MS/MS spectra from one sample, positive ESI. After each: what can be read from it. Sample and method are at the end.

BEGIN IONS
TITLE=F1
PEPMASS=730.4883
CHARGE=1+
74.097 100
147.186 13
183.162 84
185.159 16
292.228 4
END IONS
Small ions: 74.097 C4H12N+. Formula candidates: C42H68NO9+ 0.50. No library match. Observed at 11.2 min.

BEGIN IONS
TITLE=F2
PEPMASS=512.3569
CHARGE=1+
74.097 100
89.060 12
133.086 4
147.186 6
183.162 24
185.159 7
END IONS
Small ions: 89.060 C4H9O2+, 74.097 C4H12N+. Formula candidates: C28H50NO7+ 0.26. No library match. Observed at 11.2 min.

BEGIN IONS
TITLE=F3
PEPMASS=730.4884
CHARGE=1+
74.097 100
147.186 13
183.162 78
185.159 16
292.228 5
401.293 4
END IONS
Formula candidates: C42H68NO9+ 0.61. The first would be C42H67NO9 as [M+H]+. If C42H68NO9+: assigned ions: 292.228 C18H30NO2+, 74.097 C4H12N+. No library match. Observed at 11.3 min.

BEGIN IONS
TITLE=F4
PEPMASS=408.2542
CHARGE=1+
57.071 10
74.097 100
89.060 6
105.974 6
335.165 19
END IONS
Small ions: 89.060 C4H9O2+, 74.097 C4H12N+. Formula candidates: C26H34NO3+ 0.29. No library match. Observed at 11.3 min.

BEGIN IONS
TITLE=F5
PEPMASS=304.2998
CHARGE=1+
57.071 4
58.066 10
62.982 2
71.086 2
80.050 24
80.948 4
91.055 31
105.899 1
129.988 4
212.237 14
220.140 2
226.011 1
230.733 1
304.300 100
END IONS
[M]+ of C21H38N; probably Benzododecinium, CCCCCCCCCCCC[N+](C)(C)Cc1ccccc1 or a near isomer. (p = 0.71). Observed at 11.3 min.
Fragment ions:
304.300 C21H38N+ (precursor)
212.237 C14H30N+ (C7H8 lost)
91.055 C7H7+
80.050 C5H6N+
71.086 C5H11+
58.066 C3H8N+
57.071 C4H9+
Structure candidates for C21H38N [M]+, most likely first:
Benzododecinium, CCCCCCCCCCCC[N+](C)(C)Cc1ccccc1: 71%
Cetylpyridinium, CCCCCCCCCCCCCCCC[n+]1ccccc1: 6%
something else: 23%

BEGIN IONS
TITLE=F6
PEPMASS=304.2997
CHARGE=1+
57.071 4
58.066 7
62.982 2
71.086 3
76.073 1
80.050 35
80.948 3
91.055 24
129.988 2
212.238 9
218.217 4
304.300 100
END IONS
[M]+ of C21H38N; probably Benzododecinium, CCCCCCCCCCCC[N+](C)(C)Cc1ccccc1 or a near isomer. (p = 0.71). Observed at 11.4 min.
Fragment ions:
304.300 C21H38N+ (precursor)
212.238 C14H30N+ (C7H8 lost)
91.055 C7H7+
80.050 C5H6N+
71.086 C5H11+
58.066 C3H8N+
57.071 C4H9+
Structure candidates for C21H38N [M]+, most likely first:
Benzododecinium, CCCCCCCCCCCC[N+](C)(C)Cc1ccccc1: 71%
Cetylpyridinium, CCCCCCCCCCCCCCCC[n+]1ccccc1: 6%
something else: 23%

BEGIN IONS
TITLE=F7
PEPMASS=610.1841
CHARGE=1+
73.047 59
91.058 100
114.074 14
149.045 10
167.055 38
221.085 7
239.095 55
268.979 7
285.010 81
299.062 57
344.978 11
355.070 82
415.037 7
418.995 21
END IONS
Likely siloxane background ion. (p = 0.95). Observed at 11.5 min.

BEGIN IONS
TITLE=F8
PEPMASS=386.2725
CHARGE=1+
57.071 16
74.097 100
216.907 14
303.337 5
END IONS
Small ions: 74.097 C4H12N+. Formula candidates: C21H40NO3S+ 0.47. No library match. Observed at 11.5 min.

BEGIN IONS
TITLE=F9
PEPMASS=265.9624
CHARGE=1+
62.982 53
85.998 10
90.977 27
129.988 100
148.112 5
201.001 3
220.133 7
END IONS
Likely inorganic or metal-containing ion. (p = 0.80). Observed at 11.5 min.

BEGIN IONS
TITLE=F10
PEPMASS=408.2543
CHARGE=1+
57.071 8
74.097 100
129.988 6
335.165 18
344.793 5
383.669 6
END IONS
Small ions: 74.097 C4H12N+. Formula candidates: C26H34NO3+ 0.20. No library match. Observed at 11.5 min.

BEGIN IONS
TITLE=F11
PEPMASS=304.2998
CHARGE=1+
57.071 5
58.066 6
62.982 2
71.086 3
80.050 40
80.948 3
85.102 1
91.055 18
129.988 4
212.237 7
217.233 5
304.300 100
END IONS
[M]+ of C21H38N; probably Benzododecinium, CCCCCCCCCCCC[N+](C)(C)Cc1ccccc1 or a near isomer. (p = 0.71). Observed at 11.5 min.
Fragment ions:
304.300 C21H38N+ (precursor)
212.237 C14H30N+ (C7H8 lost)
91.055 C7H7+
80.050 C5H6N+
71.086 C5H11+
58.066 C3H8N+
57.071 C4H9+
Structure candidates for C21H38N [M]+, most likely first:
Benzododecinium, CCCCCCCCCCCC[N+](C)(C)Cc1ccccc1: 71%
Cetylpyridinium, CCCCCCCCCCCCCCCC[n+]1ccccc1: 6%
something else: 23%

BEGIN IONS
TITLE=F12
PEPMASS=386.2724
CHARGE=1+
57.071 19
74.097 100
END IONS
Ion formula probably C21H40NO3S+. (p = 0.51). Observed at 11.6 min.
Fragment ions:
57.071 C4H9+

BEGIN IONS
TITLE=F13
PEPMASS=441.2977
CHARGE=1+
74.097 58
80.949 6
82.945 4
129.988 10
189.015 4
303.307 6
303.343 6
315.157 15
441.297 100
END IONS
Composition C26H42NaO4+; not identified further. Observed at 11.6 min.

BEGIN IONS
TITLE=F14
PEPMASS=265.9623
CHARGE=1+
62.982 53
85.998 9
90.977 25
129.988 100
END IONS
Likely inorganic or metal-containing ion. (p = 0.80). Observed at 11.7 min.

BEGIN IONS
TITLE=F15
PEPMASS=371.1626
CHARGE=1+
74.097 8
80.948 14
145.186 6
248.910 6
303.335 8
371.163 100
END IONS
Likely siloxane background ion. This scan alone may not settle the call. (p = 0.93). Observed at 11.7 min.

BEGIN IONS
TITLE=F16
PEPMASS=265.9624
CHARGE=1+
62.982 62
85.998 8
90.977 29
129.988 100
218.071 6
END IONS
Likely inorganic or metal-containing ion. (p = 0.80). Observed at 11.8 min.

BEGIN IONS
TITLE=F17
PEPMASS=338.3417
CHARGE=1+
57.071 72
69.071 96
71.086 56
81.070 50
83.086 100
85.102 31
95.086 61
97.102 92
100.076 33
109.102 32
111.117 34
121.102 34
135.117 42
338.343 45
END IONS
Likely formula C22H43NO ([M+H]+, ion C22H44NO+). Likely class: Fatty Acyls. (p = 0.93). Observed at 11.8 min.
Fragment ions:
338.343 C22H44NO+ (precursor)
135.117 C10H15+
121.102 C9H13+
111.117 C8H15+
109.102 C8H13+
100.076 C5H10NO+
97.102 C7H13+
95.086 C7H11+
85.102 C6H13+
83.086 C6H11+
81.070 C6H9+
71.086 C5H11+
69.071 C5H9+
57.071 C4H9+

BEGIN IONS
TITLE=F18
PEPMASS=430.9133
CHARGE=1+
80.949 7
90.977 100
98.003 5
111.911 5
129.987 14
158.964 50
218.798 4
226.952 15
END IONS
Likely salt cluster ion: C6H6O12Na7+. (p = 0.84). Observed at 11.8 min.

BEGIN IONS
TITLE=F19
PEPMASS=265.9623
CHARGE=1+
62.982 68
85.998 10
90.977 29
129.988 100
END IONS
Likely inorganic or metal-containing ion. (p = 0.80). Observed at 11.9 min.

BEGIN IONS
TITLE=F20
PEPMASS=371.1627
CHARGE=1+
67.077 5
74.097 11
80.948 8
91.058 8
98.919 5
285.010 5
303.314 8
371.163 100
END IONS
Likely siloxane background ion. This scan alone may not settle the call. (p = 0.93). Observed at 11.9 min.

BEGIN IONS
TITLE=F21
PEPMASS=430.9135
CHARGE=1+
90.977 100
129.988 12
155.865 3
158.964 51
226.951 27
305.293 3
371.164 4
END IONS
Likely salt cluster ion: C6H6O12Na7+. (p = 0.84). Observed at 12.1 min.

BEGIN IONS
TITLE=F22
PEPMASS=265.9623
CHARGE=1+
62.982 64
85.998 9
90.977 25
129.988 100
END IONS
Likely inorganic or metal-containing ion. (p = 0.80). Observed at 12.1 min.

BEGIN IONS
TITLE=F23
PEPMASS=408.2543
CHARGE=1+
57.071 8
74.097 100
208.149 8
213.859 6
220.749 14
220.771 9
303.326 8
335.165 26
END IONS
Small ions: 74.097 C4H12N+. Formula candidates: C26H34NO3+ 0.21. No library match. Observed at 12.1 min.

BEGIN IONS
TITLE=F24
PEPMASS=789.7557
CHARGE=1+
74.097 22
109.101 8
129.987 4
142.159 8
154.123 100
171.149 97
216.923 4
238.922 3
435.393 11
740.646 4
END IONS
Small ions: 109.101 C8H13+, 74.097 C4H12N+. No confident formula. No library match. Observed at 12.1 min.

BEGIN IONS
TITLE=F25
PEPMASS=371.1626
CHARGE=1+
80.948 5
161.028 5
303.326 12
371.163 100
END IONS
Likely siloxane background ion. This scan alone may not settle the call. (p = 0.93). Observed at 12.1 min.

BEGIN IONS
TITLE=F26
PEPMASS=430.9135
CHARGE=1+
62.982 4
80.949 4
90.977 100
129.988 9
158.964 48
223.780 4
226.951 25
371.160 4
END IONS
Likely salt cluster ion: C6H6O12Na7+. (p = 0.84). Observed at 12.1 min.

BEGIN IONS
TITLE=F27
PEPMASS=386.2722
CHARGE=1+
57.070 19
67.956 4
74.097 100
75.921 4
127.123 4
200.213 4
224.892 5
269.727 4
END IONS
Formula candidates: C21H40NO3S+ 0.64. The first would be C21H39NO3S as [M+H]+. If C21H40NO3S+: fragments: 74.097 C4H12N+, 57.070 C4H9+. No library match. Observed at 12.2 min.

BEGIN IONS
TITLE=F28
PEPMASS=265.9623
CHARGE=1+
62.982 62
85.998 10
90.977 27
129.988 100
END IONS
Likely inorganic or metal-containing ion. (p = 0.80). Observed at 12.2 min.

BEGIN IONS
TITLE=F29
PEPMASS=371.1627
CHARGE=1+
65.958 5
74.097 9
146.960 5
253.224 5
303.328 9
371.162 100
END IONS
Likely siloxane background ion. This scan alone may not settle the call. (p = 0.93). Observed at 12.2 min.

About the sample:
Source given for the study: environmental samples
Mass spectrometer: Q Exactive HF
Preparation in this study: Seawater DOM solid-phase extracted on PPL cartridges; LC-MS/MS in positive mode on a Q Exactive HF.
Extract: PPL solid-phase extraction
Method: LC-MS/MS positive mode, Q Exactive HF
Material: seawater dissolved organic matter
Setting: incubation experiment E3
Data set: LC-MS/MS based non-targeted metabolomics from PPL solid-phase-extracted DOM from EXPORTS
Repository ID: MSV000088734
